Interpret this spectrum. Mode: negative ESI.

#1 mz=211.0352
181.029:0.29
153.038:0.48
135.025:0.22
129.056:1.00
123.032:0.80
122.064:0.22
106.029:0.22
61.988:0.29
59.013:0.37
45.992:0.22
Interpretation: Low-mass fragments fit 59.013 C2H3O2-. The spectrum may be mixed. Elutes at 92 s.

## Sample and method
Species: Homo sapiens
Instrument: ABI Sciex 6600 TripleTOF
Strain: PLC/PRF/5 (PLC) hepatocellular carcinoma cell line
Genotype: wild type
Material: Cultured cells
Run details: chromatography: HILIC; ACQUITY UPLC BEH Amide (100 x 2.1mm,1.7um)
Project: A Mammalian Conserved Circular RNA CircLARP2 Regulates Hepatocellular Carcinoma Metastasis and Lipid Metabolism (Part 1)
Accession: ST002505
